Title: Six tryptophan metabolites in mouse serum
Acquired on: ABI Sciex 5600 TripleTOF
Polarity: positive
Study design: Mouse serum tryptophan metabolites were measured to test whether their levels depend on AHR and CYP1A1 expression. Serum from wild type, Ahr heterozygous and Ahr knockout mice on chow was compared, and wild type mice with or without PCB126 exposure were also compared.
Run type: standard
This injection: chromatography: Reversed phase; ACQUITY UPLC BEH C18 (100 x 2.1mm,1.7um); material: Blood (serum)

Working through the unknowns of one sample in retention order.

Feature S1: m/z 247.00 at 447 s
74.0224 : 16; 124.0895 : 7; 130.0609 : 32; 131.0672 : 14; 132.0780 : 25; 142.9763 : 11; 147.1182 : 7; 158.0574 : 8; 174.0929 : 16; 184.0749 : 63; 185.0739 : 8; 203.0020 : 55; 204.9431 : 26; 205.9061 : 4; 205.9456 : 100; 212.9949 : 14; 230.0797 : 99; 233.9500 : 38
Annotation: Likely inorganic or metal-containing ion. A better scan would help confirm this. Estimated probability 0.78.

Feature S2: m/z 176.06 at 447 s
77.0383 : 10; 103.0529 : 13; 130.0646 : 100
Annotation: Likely inorganic or metal-containing ion. A better scan would help confirm this. Estimated probability 0.78.

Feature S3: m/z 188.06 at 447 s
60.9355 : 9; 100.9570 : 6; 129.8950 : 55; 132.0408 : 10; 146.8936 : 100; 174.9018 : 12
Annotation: Likely inorganic or metal-containing ion. Estimated probability 0.80.

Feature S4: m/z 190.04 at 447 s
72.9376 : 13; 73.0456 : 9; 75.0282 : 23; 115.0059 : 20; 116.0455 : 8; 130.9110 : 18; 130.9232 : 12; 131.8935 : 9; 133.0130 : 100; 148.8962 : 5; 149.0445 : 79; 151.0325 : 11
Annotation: Likely inorganic or metal-containing ion. A better scan would help confirm this. Estimated probability 0.78.

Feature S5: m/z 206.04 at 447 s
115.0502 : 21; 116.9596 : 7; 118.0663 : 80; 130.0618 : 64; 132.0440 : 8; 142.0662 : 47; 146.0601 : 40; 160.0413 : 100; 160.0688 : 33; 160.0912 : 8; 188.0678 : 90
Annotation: Likely inorganic or metal-containing ion. A better scan would help confirm this. Estimated probability 0.78.

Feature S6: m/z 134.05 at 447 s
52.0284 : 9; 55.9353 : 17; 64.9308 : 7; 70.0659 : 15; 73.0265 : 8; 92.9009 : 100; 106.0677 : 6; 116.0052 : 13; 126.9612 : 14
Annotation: Likely inorganic or metal-containing ion. A better scan would help confirm this. Estimated probability 0.78.

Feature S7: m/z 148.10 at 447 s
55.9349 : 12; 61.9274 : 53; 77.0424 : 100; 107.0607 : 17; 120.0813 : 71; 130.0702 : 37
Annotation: Likely inorganic or metal-containing ion. A better scan would help confirm this. Estimated probability 0.78.

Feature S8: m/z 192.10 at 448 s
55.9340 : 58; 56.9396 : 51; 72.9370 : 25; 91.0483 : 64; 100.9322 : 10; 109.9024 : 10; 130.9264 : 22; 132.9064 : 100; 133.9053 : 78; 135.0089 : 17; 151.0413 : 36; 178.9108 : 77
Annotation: Likely inorganic or metal-containing ion. A better scan would help confirm this. Estimated probability 0.78.
